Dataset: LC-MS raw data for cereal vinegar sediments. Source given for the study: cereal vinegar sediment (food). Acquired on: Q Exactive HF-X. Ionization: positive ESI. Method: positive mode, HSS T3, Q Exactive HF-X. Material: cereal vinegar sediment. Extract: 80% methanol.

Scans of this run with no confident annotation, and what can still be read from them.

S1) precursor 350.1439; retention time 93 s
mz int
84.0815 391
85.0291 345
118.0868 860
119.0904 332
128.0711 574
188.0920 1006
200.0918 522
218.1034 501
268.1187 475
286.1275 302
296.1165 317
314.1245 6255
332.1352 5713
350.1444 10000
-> Ion formula probably C14H24NO9+.
Assigned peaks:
- 350.1444 C14H24NO9+ precursor
- 332.1352 C14H22NO8+ loss of H2O
- 314.1245 C14H20NO7+ loss of 2 H2O
- 268.1187 C13H18NO5+ loss of CH6O4
- 218.1034 C9H16NO5+
- 200.0918 C9H14NO4+
- 188.0920 C8H14NO4+
- 128.0711 C6H10NO2+
- 118.0868 C5H12NO2+
- 85.0291 C4H5O2+
- 84.0815 C5H10N+

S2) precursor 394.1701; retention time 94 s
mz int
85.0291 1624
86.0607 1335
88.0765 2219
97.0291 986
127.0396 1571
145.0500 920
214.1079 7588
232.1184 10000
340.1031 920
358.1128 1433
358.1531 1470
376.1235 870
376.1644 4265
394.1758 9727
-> Mass differences fit C6H10O5 to 232.1184, C6H12O6 to 214.1079. By mass alone: 127.0396 C6H7O3+, 97.0291 C5H5O2+, 88.0765 C4H10NO+, 86.0607 C4H8NO+, 85.0291 C4H5O2+. No confident formula. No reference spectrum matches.

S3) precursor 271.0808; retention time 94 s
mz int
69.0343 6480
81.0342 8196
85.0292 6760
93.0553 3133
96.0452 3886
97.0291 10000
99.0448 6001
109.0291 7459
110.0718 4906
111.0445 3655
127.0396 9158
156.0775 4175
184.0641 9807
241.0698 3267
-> Mass differences fit C6H10O5 to 109.0291. By mass alone: 156.0775 C6H10N3O2+, 127.0396 C6H7O3+, 111.0445 C6H7O2+, 110.0718 C5H8N3+, 109.0291 C6H5O2+, 99.0448 C5H7O2+, 97.0291 C5H5O2+, 96.0452 C5H6NO+, 93.0553 C3H9O3+, 85.0292 C4H5O2+, 81.0342 C5H5O+, 69.0343 C4H5O+. No confident formula. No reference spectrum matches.

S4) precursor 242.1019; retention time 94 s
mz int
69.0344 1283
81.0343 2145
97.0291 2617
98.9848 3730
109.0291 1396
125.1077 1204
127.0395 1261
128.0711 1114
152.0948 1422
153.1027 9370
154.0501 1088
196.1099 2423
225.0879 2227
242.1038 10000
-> The ion is C11H16NO5+. This ion alone may not settle the call.

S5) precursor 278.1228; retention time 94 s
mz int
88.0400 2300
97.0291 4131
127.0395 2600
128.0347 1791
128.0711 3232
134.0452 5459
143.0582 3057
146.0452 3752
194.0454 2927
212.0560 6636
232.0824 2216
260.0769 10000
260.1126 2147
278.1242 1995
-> C11H20NO7+; most likely C11H19NO7 as [M+H]+. No structure assigned.
Assigned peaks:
- 278.1242 C11H20NO7+ precursor
- 232.0824 C9H14NO6+ loss of C2H6O
- 212.0560 C9H10NO5+ loss of C2H10O2
- 194.0454 C9H8NO4+ loss of C2H12O3
- 146.0452 C5H8NO4+
- 134.0452 C4H8NO4+
- 128.0711 C6H10NO2+
- 128.0347 C5H6NO3+
- 127.0395 C6H7O3+
- 97.0291 C5H5O2+
- 88.0400 C3H6NO2+

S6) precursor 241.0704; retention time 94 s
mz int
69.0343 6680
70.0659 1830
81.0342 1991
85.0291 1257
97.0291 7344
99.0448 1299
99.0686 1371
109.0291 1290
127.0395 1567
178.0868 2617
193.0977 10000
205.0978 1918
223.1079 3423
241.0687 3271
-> Mass differences fit C5H8O4 to 109.0291. By mass alone: 127.0395 C6H7O3+, 109.0291 C6H5O2+, 99.0448 C5H7O2+, 97.0291 C5H5O2+, 85.0291 C4H5O2+, 81.0342 C5H5O+, 70.0659 C4H8N+, 69.0343 C4H5O+. No confident formula. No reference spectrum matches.

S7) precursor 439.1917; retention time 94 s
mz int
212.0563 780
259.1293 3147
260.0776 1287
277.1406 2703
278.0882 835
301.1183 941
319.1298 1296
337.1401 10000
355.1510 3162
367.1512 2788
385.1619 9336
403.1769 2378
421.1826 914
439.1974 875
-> Mass differences fit 3 H2O to 385.1619, C6H10O5 to 277.1406, C6H12O6 to 259.1293. Candidate ion formulas, none certain: C17H31N2O11+ (score 0.86, explains 87%). Top candidate: [M+H]+ of C17H30N2O11. If C17H31N2O11+: fragment formulas: 421.1826 C17H29N2O10+, 385.1619 C17H25N2O8+, 367.1512 C17H23N2O7+, 355.1510 C16H23N2O7+, 337.1401 C16H21N2O6+, 319.1298 C16H19N2O5+, 278.0882 C10H16NO8+, 277.1406 C11H21N2O6+, 260.0776 C10H14NO7+, 259.1293 C11H19N2O5+, 212.0563 C9H10NO5+. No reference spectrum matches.

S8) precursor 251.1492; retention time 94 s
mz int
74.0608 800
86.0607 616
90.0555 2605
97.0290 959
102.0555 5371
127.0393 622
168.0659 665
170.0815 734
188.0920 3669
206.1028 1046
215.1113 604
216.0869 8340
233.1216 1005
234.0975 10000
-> By mass alone: 102.0555 C4H8NO2+, 90.0555 C3H8NO2+, 86.0607 C4H8NO+, 74.0608 C3H8NO+. No confident formula. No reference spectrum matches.

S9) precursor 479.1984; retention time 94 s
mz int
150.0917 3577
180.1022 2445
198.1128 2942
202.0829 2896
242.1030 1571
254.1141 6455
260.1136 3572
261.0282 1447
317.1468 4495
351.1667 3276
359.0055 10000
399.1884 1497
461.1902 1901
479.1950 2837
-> C18H31N4O11+; most likely C18H30N4O11 as [M+H]+. No structure assigned.
Assigned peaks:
- 479.1950 C18H31N4O11+ precursor
- 461.1902 C18H29N4O10+ loss of H2O
- 317.1468 C12H21N4O6+
- 261.0282 C12H7NO6+•
- 260.1136 C11H18NO6+
- 254.1141 C11H16N3O4+
- 242.1030 C11H16NO5+
- 202.0829 C7H12N3O4+
- 198.1128 C10H16NO3+
- 180.1022 C10H14NO2+
- 150.0917 C9H12NO+

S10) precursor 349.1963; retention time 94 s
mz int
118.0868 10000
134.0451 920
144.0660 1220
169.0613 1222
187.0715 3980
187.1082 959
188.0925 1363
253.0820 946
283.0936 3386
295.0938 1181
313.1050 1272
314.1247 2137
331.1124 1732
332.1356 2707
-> By mass alone: 144.0660 C6H10NO3+, 118.0868 C5H12NO2+. No confident formula. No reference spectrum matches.

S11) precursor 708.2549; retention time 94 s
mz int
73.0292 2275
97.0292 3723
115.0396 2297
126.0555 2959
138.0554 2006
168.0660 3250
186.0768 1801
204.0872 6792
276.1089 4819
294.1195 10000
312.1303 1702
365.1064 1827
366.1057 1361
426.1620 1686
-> Ion formula probably C26H46NO21+.
Assigned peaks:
- 426.1620 C16H28NO12+
- 366.1057 C13H20NO11+
- 365.1064 C24H15NO3+•
- 312.1303 C11H22NO9+
- 294.1195 C11H20NO8+
- 276.1089 C11H18NO7+
- 204.0872 C8H14NO5+
- 186.0768 C8H12NO4+
- 168.0660 C8H10NO3+
- 138.0554 C7H8NO2+
- 126.0555 C6H8NO2+
- 115.0396 C5H7O3+
- 97.0292 C5H5O2+
- 73.0292 C3H5O2+

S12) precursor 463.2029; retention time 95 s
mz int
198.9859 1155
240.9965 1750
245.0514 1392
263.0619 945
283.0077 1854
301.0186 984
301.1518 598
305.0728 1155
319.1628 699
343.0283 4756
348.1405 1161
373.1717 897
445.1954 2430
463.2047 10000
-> Mass differences fit H2O to 445.1954, C6H10O5 to 301.1518. No confident formula. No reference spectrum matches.

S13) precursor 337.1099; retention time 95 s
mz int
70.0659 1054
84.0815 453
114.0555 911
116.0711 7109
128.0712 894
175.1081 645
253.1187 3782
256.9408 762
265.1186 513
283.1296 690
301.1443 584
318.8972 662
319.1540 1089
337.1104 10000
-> By mass alone: 128.0712 C6H10NO2+, 116.0711 C5H10NO2+, 114.0555 C5H8NO2+, 84.0815 C5H10N+, 70.0659 C4H8N+. No confident formula. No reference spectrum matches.

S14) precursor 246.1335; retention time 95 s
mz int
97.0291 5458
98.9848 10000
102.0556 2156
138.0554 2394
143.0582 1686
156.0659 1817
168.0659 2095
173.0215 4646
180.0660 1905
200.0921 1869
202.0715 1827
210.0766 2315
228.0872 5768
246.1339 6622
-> The ion is C11H20NO5+. This ion alone may not settle the call.
Assigned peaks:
- 246.1339 C11H20NO5+ precursor
- 202.0715 C8H12NO5+ loss of C3H8
- 200.0921 C9H14NO4+ loss of C2H6O
- 180.0660 C9H10NO3+ loss of C2H10O2
- 168.0659 C8H10NO3+ loss of C3H10O2
- 156.0659 C7H10NO3+ loss of C4H10O2
- 102.0556 C4H8NO2+
- 97.0291 C5H5O2+

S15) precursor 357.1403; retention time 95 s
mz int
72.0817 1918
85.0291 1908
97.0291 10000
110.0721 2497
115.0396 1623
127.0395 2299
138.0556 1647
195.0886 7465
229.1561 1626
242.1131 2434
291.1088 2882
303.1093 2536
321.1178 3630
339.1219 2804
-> Ion formula probably C14H21N4O7+.
Assigned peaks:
- 303.1093 C14H15N4O4+ loss of 3 H2O
- 229.1561 C11H21N2O3+
- 195.0886 C8H11N4O2+
- 138.0556 C7H8NO2+
- 127.0395 C6H7O3+
- 115.0396 C5H7O3+
- 110.0721 C5H8N3+
- 97.0291 C5H5O2+
- 85.0291 C4H5O2+
- 72.0817 C4H10N+

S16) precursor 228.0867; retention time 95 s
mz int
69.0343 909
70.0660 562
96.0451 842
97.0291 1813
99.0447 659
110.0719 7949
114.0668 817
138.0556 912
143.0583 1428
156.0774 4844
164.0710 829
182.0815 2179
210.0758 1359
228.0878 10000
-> Ion formula probably C10H14NO5+.

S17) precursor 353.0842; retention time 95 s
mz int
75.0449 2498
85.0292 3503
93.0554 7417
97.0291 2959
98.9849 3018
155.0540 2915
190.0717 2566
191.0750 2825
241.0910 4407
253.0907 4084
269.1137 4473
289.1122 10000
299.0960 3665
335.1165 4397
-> Ion formula probably C14H18NaO9+.

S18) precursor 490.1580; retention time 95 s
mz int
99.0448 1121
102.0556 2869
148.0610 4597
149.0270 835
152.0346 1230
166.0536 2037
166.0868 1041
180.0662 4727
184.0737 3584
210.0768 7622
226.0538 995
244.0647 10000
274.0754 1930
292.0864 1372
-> Mass differences fit C12H20O10 to 166.0536. Candidate ion formulas, none certain: C19H29N3O10P+ (score 0.58, explains 97%). Top candidate: [M+H]+ of C19H28N3O10P. If C19H29N3O10P+: assigned ions: 292.0864 C13H15N3O3P+, 210.0768 C10H12NO4+, 184.0737 C5H15NO4P+, 180.0662 C9H10NO3+, 166.0868 C9H12NO2+, 152.0346 C7H6NO3+, 148.0610 C5H10NO4+, 102.0556 C4H8NO2+, 99.0448 C5H7O2+. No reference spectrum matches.

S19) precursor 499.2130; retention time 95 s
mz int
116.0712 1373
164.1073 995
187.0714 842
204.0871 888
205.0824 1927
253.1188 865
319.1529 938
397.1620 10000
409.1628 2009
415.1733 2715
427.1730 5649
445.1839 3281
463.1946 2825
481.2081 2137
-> C19H35N2O13+; most likely C19H34N2O13 as [M+H]+. No structure assigned.
Assigned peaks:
- 463.1946 C19H31N2O11+ loss of 2 H2O
- 445.1839 C19H29N2O10+ loss of 3 H2O
- 427.1730 C19H27N2O9+ loss of H8O4
- 415.1733 C18H27N2O9+ loss of CH8O4
- 409.1628 C19H25N2O8+ loss of H10O5
- 397.1620 C18H25N2O8+
- 253.1188 C12H17N2O4+
- 205.0824 C7H13N2O5+
- 204.0871 C8H14NO5+
- 187.0714 C7H11N2O4+
- 164.1073 C10H14NO+
- 116.0712 C5H10NO2+

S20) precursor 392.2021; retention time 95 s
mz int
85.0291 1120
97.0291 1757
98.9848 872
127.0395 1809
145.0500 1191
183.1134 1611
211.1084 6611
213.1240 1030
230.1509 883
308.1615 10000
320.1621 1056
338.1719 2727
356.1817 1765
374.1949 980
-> Ion formula probably C16H30N3O8+.
Assigned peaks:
- 374.1949 C16H28N3O7+ loss of H2O
- 338.1719 C16H24N3O5+ loss of 3 H2O
- 320.1621 C16H22N3O4+ loss of H8O4
- 308.1615 C15H22N3O4+ loss of CH8O4
- 230.1509 C10H20N3O3+
- 213.1240 C10H17N2O3+
- 211.1084 C10H15N2O3+
- 183.1134 C9H15N2O2+
- 145.0500 C6H9O4+
- 127.0395 C6H7O3+
- 97.0291 C5H5O2+
- 85.0291 C4H5O2+

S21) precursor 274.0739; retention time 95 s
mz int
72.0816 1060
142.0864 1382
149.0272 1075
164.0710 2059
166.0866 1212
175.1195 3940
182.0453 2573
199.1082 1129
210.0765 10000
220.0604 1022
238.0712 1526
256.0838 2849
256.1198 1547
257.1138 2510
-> By mass alone: 72.0816 C4H10N+. No confident formula. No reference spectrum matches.

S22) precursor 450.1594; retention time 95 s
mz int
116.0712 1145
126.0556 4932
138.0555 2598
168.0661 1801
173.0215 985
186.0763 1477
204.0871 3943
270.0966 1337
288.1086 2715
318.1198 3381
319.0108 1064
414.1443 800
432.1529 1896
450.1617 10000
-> C16H29NNaO12+; most likely C16H29NO12 as [M+Na]+. No structure assigned. This ion alone may not settle the call.
Assigned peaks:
- 450.1617 C16H29NNaO12+ precursor
- 318.1198 C13H20NO8+
- 288.1086 C12H18NO7+
- 270.0966 C10H17NNaO6+
- 204.0871 C8H14NO5+
- 186.0763 C8H12NO4+
- 168.0661 C8H10NO3+
- 138.0555 C7H8NO2+
- 126.0556 C6H8NO2+
- 116.0712 C5H10NO2+

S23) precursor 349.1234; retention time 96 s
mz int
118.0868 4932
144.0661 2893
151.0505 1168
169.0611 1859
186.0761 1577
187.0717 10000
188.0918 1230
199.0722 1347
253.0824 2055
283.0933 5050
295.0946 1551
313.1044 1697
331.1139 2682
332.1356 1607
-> Ion formula probably C13H21N2O9+.
Assigned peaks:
- 313.1044 C13H17N2O7+ loss of 2 H2O
- 295.0946 C13H15N2O6+ loss of 3 H2O
- 283.0933 C12H15N2O6+ loss of CH6O3
- 253.0824 C11H13N2O5+ loss of C2H8O4
- 199.0722 C8H11N2O4+
- 188.0918 C8H14NO4+
- 187.0717 C7H11N2O4+
- 186.0761 C8H12NO4+
- 169.0611 C7H9N2O3+
- 151.0505 C7H7N2O2+
- 144.0661 C6H10NO3+
- 118.0868 C5H12NO2+

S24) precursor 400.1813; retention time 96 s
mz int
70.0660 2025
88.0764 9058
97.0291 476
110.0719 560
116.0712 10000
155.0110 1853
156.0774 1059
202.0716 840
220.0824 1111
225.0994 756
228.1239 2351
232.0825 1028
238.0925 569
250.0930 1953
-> Ion formula probably C15H30NO11+.
Assigned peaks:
- 250.0930 C9H16NO7+
- 238.0925 C8H16NO7+
- 220.0824 C8H14NO6+
- 202.0716 C8H12NO5+
- 116.0712 C5H10NO2+
- 97.0291 C5H5O2+
- 88.0764 C4H10NO+
- 70.0660 C4H8N+

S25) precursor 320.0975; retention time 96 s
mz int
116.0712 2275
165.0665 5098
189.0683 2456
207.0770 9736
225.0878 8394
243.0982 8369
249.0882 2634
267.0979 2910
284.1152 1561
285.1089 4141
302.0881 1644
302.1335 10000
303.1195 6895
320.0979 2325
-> Ion formula probably C12H18NO9+. This ion alone may not settle the call. Much of the strong signal is not assigned to this ion.

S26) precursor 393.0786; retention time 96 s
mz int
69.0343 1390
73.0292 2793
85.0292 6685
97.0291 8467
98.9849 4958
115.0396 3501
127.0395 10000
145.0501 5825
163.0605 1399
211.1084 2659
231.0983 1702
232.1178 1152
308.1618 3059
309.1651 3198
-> Ion formula probably C11H22O13P+.
Assigned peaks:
- 163.0605 C6H11O5+
- 145.0501 C6H9O4+
- 127.0395 C6H7O3+
- 115.0396 C5H7O3+
- 98.9849 H4O4P+
- 97.0291 C5H5O2+
- 85.0292 C4H5O2+
- 73.0292 C3H5O2+
- 69.0343 C4H5O+

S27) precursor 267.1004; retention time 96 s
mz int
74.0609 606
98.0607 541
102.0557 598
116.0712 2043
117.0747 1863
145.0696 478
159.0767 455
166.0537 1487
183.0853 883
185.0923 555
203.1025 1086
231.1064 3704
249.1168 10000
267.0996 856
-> By mass alone: 116.0712 C5H10NO2+, 102.0557 C4H8NO2+, 98.0607 C5H8NO+, 74.0609 C3H8NO+. No confident formula. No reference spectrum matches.

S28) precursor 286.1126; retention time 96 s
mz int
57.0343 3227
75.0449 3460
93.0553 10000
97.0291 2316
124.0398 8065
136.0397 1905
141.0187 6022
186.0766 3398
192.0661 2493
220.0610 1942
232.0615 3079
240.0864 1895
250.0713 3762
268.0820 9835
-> By mass alone: 124.0398 C6H6NO2+, 97.0291 C5H5O2+, 93.0553 C3H9O3+, 75.0449 C3H7O2+, 57.0343 C3H5O+. No confident formula. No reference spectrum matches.

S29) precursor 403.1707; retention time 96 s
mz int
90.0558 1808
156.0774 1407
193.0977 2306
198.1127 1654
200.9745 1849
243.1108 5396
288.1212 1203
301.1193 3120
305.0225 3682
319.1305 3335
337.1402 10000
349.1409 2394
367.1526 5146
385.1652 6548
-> Mass differences fit 2 H2O to 367.1526, 3 H2O to 349.1409. By mass alone: 156.0774 C6H10N3O2+, 90.0558 C3H8NO2+. No confident formula. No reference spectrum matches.
